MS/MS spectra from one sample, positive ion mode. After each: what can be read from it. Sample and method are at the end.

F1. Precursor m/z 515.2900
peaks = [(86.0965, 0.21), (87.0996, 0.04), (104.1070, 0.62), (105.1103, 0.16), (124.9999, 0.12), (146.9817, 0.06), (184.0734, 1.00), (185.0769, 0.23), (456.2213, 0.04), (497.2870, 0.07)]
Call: Ion formula probably C25H44N2O7P+. This ion alone may not settle the call. Confidence 0.57. RT 9.4 min.
Peak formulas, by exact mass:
  184.0734: C5H15NO4P+
  124.9999: C2H6O4P+
  104.1070: C5H14NO+
  86.0965: C5H12N+

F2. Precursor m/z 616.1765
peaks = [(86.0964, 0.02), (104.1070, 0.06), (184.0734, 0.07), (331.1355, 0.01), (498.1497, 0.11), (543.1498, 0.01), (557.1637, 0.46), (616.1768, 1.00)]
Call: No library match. Formula candidates: C28H30N3O13+, score 0.38. By mass alone: 104.1070 C5H14NO+. RT 9.4 min.

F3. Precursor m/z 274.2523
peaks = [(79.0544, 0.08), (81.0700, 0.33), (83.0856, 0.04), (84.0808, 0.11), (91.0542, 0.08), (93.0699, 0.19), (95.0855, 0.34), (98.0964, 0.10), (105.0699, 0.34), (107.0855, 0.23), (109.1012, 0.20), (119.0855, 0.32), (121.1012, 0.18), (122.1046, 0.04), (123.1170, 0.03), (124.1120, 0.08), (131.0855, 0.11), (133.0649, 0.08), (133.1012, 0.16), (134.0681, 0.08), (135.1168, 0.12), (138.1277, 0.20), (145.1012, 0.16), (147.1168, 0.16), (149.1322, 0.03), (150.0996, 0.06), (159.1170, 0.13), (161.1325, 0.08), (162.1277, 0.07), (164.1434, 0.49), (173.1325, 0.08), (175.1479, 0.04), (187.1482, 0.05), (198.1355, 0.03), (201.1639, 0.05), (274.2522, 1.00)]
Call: Ion C19H32N+, likely [M+H]+ of C19H31N; structure open. Confidence 0.75. RT 9.4 min.
Peak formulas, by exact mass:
  274.2522: C19H32N+ precursor
  201.1639: C15H21+ (C4H11N lost)
  187.1482: C14H19+ (C5H13N lost)
  175.1479: C13H19+ (C6H13N lost)
  173.1325: C13H17+
  164.1434: C11H18N+
  162.1277: C11H16N+
  161.1325: C12H17+
  159.1170: C12H15+
  149.1322: C11H17+
  147.1168: C11H15+
  138.1277: C9H16N+
  135.1168: C10H15+
  131.0855: C10H11+
  124.1120: C8H14N+
  123.1170: C9H15+
  121.1012: C9H13+
  119.0855: C9H11+
  109.1012: C8H13+
  107.0855: C8H11+
  105.0699: C8H9+
  98.0964: C6H12N+
  95.0855: C7H11+
  93.0699: C7H9+
  91.0542: C7H7+
  84.0808: C5H10N+
  83.0856: C6H11+
  81.0700: C6H9+
  79.0544: C6H7+

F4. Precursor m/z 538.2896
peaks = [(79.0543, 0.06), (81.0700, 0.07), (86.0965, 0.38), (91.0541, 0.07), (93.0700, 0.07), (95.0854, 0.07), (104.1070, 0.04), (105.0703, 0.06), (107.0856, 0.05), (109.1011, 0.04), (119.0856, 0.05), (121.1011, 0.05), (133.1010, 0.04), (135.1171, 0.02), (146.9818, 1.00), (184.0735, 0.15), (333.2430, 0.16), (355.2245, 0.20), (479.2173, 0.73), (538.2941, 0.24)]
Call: Ion C26H46NNaO7P+, likely [M+Na]+ of C26H46NO7P; structure open. Confidence 0.96. RT 9.4 min.
Peak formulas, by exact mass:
  538.2941: C26H46NNaO7P+ precursor
  479.2173: C23H37NaO7P+ (C3H9N lost)
  333.2430: C21H33O3+
  146.9818: C2H5NaO4P+
  121.1011: C9H13+
  119.0856: C9H11+
  107.0856: C8H11+
  105.0703: C8H9+
  95.0854: C7H11+
  93.0700: C7H9+
  91.0541: C7H7+
  86.0965: C5H12N+
  81.0700: C6H9+
  79.0543: C6H7+

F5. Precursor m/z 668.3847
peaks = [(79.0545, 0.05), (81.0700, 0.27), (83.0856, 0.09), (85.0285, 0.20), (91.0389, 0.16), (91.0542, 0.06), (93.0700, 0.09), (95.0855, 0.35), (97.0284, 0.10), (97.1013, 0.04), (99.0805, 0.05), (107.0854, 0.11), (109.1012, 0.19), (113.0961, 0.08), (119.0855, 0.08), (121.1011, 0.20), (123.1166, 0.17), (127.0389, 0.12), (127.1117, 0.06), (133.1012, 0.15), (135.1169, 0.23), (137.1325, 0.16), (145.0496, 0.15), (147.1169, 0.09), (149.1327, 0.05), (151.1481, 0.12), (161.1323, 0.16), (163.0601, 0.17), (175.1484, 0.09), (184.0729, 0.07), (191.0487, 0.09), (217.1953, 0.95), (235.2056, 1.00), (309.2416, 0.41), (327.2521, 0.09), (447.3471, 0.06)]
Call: Ion formula probably C31H58NO14+. RT 9.4 min.
Peak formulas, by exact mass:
  447.3471: C28H47O4+
  327.2521: C19H35O4+
  309.2416: C19H33O3+
  235.2056: C16H27O+
  217.1953: C16H25+
  175.1484: C13H19+
  163.0601: C6H11O5+
  161.1323: C12H17+
  151.1481: C11H19+
  149.1327: C11H17+
  147.1169: C11H15+
  145.0496: C6H9O4+
  137.1325: C10H17+
  135.1169: C10H15+
  127.1117: C8H15O+
  127.0389: C6H7O3+
  123.1166: C9H15+
  121.1011: C9H13+
  119.0855: C9H11+
  113.0961: C7H13O+
  109.1012: C8H13+
  107.0854: C8H11+
  99.0805: C6H11O+
  97.1013: C7H13+
  97.0284: C5H5O2+
  95.0855: C7H11+
  93.0700: C7H9+
  91.0542: C7H7+
  91.0389: C3H7O3+
  85.0285: C4H5O2+
  83.0856: C6H11+
  81.0700: C6H9+
  79.0545: C6H7+

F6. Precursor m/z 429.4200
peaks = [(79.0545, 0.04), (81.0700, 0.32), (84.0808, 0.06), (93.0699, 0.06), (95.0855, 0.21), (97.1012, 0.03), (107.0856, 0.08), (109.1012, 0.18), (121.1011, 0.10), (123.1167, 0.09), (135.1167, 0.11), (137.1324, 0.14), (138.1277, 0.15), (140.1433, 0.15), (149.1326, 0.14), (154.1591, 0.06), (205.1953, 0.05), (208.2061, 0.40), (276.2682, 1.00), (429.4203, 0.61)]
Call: Tentatively CC(C)=CCNCCCCN(CC=C(C)C)CC1C(C)=CCC2C(C)(C)CCCC12C or a related isomer (C29H52N2, [M+H]+). Confidence 0.51. RT 9.4 min.
Possible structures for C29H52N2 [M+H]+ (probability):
  CC(C)=CCNCCCCN(CC=C(C)C)CC1C(C)=CCC2C(C)(C)CCCC12C 0.19
  CC(C)=CCCC(C)=CCCC(C)=CCNCCCCNCC=C(C)CCC=C(C)C (in silico) 0.10
  something else 0.71
Peak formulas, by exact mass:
  429.4203: C29H53N2+ precursor
  276.2682: C19H34N+
  208.2061: C14H26N+
  205.1953: C15H25+
  154.1591: C10H20N+
  149.1326: C11H17+
  140.1433: C9H18N+
  138.1277: C9H16N+
  137.1324: C10H17+
  135.1167: C10H15+
  123.1167: C9H15+
  121.1011: C9H13+
  109.1012: C8H13+
  107.0856: C8H11+
  95.0855: C7H11+
  93.0699: C7H9+
  84.0808: C5H10N+
  81.0700: C6H9+

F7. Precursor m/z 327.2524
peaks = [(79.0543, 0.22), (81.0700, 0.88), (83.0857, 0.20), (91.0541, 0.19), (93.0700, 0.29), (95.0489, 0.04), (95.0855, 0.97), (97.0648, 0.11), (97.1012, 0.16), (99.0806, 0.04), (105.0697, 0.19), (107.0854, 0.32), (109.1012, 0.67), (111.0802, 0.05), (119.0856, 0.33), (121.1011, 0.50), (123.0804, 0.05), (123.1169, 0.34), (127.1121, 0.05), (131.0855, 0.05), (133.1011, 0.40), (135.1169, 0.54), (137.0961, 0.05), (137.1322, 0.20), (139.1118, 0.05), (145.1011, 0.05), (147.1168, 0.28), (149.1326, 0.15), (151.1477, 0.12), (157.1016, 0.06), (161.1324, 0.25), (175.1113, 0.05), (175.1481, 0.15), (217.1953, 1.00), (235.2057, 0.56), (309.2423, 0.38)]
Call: A weak lead: MG 16:2, C19H34O4, [M+H]+. Confidence 0.68. RT 9.4 min.
Peak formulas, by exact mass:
  309.2423: C19H33O3+ (H2O lost)
  235.2057: C16H27O+ (C3H8O3 lost)
  217.1953: C16H25+
  175.1481: C13H19+
  175.1113: C12H15O+
  161.1324: C12H17+
  157.1016: C12H13+
  151.1477: C11H19+
  149.1326: C11H17+
  147.1168: C11H15+
  139.1118: C9H15O+
  137.1322: C10H17+
  137.0961: C9H13O+
  135.1169: C10H15+
  131.0855: C10H11+
  127.1121: C8H15O+
  123.1169: C9H15+
  123.0804: C8H11O+
  121.1011: C9H13+
  119.0856: C9H11+
  111.0802: C7H11O+
  109.1012: C8H13+
  107.0854: C8H11+
  105.0697: C8H9+
  99.0806: C6H11O+
  97.1012: C7H13+
  97.0648: C6H9O+
  95.0855: C7H11+
  95.0489: C6H7O+
  93.0700: C7H9+
  91.0541: C7H7+
  83.0857: C6H11+
  81.0700: C6H9+
  79.0543: C6H7+

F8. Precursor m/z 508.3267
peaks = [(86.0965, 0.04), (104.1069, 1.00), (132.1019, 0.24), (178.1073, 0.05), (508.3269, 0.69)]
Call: [M+H]+ of C28H45NO7; probably CCC=CCC=CCC=CCC=CCC=CCC(=O)OCC(O)COC(OCC[N+](C)(C)C)C(=O)[O-] or a near isomer. Confidence 0.71. RT 9.5 min.
Possible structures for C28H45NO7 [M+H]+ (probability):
  CCC=CCC=CCC=CCC=CCC=CCC(=O)OCC(O)COC(OCC[N+](C)(C)C)C(=O)[O-] 0.71
  something else 0.29
Peak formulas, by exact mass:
  508.3269: C28H46NO7+ precursor
  178.1073: C7H16NO4+
  132.1019: C6H14NO2+
  104.1069: C5H14NO+
  86.0965: C5H12N+

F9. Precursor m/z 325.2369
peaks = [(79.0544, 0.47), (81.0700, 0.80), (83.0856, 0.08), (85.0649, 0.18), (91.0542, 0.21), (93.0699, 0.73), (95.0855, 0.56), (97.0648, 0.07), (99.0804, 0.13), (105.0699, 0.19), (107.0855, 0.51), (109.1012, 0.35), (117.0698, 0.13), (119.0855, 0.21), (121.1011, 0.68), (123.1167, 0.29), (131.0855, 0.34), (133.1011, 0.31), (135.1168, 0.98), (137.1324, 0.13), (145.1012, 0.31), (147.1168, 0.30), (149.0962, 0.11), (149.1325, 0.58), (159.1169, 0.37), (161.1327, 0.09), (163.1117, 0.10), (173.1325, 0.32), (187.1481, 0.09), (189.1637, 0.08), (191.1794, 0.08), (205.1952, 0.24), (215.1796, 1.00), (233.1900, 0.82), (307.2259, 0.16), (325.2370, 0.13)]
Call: Probably MG 16:3, C19H32O4, as [M+H]+. Confidence 0.88. RT 9.5 min.
Peak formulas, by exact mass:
  325.2370: C19H33O4+ precursor
  307.2259: C19H31O3+ (H2O lost)
  233.1900: C16H25O+ (C3H8O3 lost)
  215.1796: C16H23+
  205.1952: C15H25+
  191.1794: C14H23+
  189.1637: C14H21+
  173.1325: C13H17+
  163.1117: C11H15O+
  161.1327: C12H17+
  159.1169: C12H15+
  149.1325: C11H17+
  149.0962: C10H13O+
  147.1168: C11H15+
  137.1324: C10H17+
  135.1168: C10H15+
  131.0855: C10H11+
  123.1167: C9H15+
  121.1011: C9H13+
  119.0855: C9H11+
  117.0698: C9H9+
  109.1012: C8H13+
  107.0855: C8H11+
  105.0699: C8H9+
  99.0804: C6H11O+
  97.0648: C6H9O+
  95.0855: C7H11+
  93.0699: C7H9+
  91.0542: C7H7+
  85.0649: C5H9O+
  83.0856: C6H11+
  81.0700: C6H9+
  79.0544: C6H7+

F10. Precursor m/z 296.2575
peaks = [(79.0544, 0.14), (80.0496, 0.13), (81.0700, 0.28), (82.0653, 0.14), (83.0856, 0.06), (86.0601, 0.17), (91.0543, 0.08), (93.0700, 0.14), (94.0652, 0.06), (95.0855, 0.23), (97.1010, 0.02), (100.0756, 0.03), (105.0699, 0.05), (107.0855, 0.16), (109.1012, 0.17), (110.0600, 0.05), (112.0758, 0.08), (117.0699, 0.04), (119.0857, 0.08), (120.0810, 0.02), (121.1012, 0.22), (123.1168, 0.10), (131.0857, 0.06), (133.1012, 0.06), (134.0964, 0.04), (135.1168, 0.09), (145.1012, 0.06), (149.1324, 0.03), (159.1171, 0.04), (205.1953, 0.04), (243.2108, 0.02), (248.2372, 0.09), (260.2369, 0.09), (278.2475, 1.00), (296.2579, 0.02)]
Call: A weak lead: SPB 18:3;O2, C18H33NO2, [M+H]+. Confidence 0.63. RT 9.5 min.
Peak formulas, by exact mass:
  296.2579: C18H34NO2+ precursor
  278.2475: C18H32NO+ (H2O lost)
  260.2369: C18H30N+ (2 H2O lost)
  248.2372: C17H30N+ (CH4O2 lost)
  135.1168: C10H15+
  134.0964: C9H12N+
  131.0857: C10H11+
  123.1168: C9H15+
  121.1012: C9H13+
  119.0857: C9H11+
  117.0699: C9H9+
  112.0758: C6H10NO+
  110.0600: C6H8NO+
  109.1012: C8H13+
  107.0855: C8H11+
  105.0699: C8H9+
  95.0855: C7H11+
  94.0652: C6H8N+
  93.0700: C7H9+
  91.0543: C7H7+
  86.0601: C4H8NO+
  83.0856: C6H11+
  82.0653: C5H8N+
  81.0700: C6H9+
  80.0496: C5H6N+
  79.0544: C6H7+

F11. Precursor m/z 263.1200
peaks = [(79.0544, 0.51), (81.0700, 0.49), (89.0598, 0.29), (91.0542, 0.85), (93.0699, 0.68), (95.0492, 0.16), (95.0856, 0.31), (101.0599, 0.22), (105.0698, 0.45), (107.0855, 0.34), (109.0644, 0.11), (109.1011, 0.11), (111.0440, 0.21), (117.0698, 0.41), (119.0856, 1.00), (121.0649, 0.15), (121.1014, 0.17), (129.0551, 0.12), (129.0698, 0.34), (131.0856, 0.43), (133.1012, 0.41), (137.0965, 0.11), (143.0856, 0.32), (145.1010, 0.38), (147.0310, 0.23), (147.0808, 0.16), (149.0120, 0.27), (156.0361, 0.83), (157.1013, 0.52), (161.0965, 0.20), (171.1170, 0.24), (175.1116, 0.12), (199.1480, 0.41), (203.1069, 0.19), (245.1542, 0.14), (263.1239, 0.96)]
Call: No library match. Formula: undetermined. By mass alone: 171.1170 C13H15+, 157.1013 C12H13+, 143.0856 C11H11+, 137.0965 C9H13O+, 131.0856 C10H11+, 129.0698 C10H9+, 121.1014 C9H13+, 121.0649 C8H9O+, 119.0856 C9H11+, 117.0698 C9H9+, 109.1011 C8H13+, 109.0644 C7H9O+, 107.0855 C8H11+, 105.0698 C8H9+, 95.0856 C7H11+, 95.0492 C6H7O+, 93.0699 C7H9+, 91.0542 C7H7+, 89.0598 C4H9O2+, 81.0700 C6H9+, 79.0544 C6H7+. Commonly read as 91.0542 (benzyl or tropylium), 89.0598 (polyethylene glycol unit), though other structures fit. RT 9.5 min.

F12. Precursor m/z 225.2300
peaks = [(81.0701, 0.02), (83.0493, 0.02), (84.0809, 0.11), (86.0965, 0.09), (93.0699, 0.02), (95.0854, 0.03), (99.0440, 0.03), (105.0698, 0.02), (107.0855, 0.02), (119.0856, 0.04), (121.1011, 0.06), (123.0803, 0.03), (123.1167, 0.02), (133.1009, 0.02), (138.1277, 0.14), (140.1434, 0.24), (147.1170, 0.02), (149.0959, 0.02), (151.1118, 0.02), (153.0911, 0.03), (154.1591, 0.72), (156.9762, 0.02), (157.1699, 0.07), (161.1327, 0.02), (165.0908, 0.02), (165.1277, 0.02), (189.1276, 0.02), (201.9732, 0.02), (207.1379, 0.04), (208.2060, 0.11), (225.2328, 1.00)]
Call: Ion C14H29N2+, likely [M+H]+ of C14H28N2; structure open. Confidence 0.83. RT 9.6 min.
Peak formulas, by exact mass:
  225.2328: C14H29N2+ precursor
  208.2060: C14H26N+ (NH3 lost)
  157.1699: C9H21N2+ (C5H8 lost)
  154.1591: C10H20N+ (C4H9N lost)
  140.1434: C9H18N+ (C5H11N lost)
  138.1277: C9H16N+ (C5H13N lost)
  121.1011: C9H13+
  119.0856: C9H11+
  86.0965: C5H12N+
  84.0809: C5H10N+

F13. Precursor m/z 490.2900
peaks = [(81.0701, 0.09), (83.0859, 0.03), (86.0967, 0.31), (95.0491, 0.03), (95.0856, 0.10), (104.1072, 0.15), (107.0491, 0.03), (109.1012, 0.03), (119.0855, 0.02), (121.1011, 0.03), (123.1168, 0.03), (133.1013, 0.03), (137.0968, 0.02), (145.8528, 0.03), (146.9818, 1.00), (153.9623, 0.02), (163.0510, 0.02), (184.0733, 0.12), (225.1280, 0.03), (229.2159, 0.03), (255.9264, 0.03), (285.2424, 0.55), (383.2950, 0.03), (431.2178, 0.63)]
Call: A weak lead: LPC 14:0, C22H46NO7P, [M+Na]+. Confidence 0.66. RT 9.6 min.
Peak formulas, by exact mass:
  431.2178: C19H37NaO7P+ (C3H9N lost)
  285.2424: C17H33O3+
  146.9818: C2H5NaO4P+
  104.1072: C5H14NO+
  95.0856: C7H11+
  86.0967: C5H12N+
  81.0701: C6H9+

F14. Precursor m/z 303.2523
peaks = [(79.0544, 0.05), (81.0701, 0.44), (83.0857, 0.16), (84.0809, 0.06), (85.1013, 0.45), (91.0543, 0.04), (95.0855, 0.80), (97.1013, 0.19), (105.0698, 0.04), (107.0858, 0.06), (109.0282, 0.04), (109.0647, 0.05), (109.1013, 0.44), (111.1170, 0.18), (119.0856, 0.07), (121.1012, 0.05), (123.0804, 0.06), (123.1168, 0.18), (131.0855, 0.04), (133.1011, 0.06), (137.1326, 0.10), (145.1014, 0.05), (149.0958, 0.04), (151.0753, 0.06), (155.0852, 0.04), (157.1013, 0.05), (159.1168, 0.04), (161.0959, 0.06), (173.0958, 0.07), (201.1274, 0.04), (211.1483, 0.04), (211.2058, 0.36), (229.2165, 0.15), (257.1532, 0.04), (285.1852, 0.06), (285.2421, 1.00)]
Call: A weak lead: MG 14:0, C17H34O4, [M+H]+. Confidence 0.63. RT 9.6 min.
Peak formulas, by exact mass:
  285.2421: C17H33O3+ (H2O lost)
  229.2165: C14H29O2+ (C3H6O2 lost)
  211.2058: C14H27O+ (C3H8O3 lost)
  149.0958: C10H13O+
  137.1326: C10H17+
  131.0855: C10H11+
  123.1168: C9H15+
  123.0804: C8H11O+
  121.1012: C9H13+
  119.0856: C9H11+
  111.1170: C8H15+
  109.1013: C8H13+
  109.0647: C7H9O+
  107.0858: C8H11+
  105.0698: C8H9+
  97.1013: C7H13+
  95.0855: C7H11+
  91.0543: C7H7+
  85.1013: C6H13+
  83.0857: C6H11+
  81.0701: C6H9+
  79.0544: C6H7+

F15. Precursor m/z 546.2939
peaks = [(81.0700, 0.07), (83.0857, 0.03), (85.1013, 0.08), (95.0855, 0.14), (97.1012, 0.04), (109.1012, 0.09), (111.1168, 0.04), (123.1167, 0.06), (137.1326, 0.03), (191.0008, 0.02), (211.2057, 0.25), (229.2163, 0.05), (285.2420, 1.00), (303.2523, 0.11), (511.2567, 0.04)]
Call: A weak lead: SQMG 14:0, C23H44O11S, [M+NH4]+. Confidence 0.67. RT 9.6 min.
Peak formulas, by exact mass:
  303.2523: C17H35O4+
  285.2420: C17H33O3+
  229.2163: C14H29O2+
  211.2057: C14H27O+
  123.1167: C9H15+
  111.1168: C8H15+
  109.1012: C8H13+
  97.1012: C7H13+
  95.0855: C7H11+
  85.1013: C6H13+
  81.0700: C6H9+

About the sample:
Source given for the study: environmental samples
Acquired on: Q Exactive
Material: seawater dissolved organic matter
Method: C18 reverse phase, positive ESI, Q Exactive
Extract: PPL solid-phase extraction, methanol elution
Latitude and longitude as deposited: 34.85 N, 121.56 W
Dataset: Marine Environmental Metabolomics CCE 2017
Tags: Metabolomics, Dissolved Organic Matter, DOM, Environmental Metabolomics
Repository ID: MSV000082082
